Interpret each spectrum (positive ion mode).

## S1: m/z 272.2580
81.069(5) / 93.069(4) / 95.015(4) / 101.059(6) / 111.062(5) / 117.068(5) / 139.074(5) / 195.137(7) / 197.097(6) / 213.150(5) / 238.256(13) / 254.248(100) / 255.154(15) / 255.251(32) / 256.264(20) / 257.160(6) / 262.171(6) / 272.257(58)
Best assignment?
Likely formula C16H33NO2 ([M+H]+, ion C16H34NO2+). Estimated probability 0.82. It comes off at 3.6 min.
Peaks: 272.257 C16H34NO2+ (precursor) | 254.248 C16H32NO+ (loss of H2O) | 101.059 C5H9O2+ (loss of C11H25N) | 93.069 C7H9+ (loss of C9H25NO2) | 81.069 C6H9+ (loss of C10H25NO2)

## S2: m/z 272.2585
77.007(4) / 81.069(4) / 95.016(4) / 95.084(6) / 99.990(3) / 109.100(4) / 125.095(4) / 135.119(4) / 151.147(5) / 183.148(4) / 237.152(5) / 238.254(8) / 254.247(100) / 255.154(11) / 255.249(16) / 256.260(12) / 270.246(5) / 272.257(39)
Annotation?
Likely formula C16H33NO2 ([M+H]+, ion C16H34NO2+). Estimated probability 0.83. It comes off at 3.6 min.
Peaks: 272.257 C16H34NO2+ (precursor) | 254.247 C16H32NO+ (loss of H2O) | 125.095 C8H13O+ (loss of C8H21NO)

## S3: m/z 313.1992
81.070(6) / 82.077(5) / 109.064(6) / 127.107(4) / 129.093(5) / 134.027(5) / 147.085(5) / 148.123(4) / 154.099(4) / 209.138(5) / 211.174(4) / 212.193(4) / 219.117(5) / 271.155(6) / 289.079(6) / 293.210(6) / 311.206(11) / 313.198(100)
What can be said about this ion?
Low-mass fragments fit 81.070 C6H9+. It comes off at 3.6 min.

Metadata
MS platform: maXis
Study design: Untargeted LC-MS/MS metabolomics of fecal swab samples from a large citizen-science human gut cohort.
Run type: blank
Study: AmericanGut3K dataset
MassIVE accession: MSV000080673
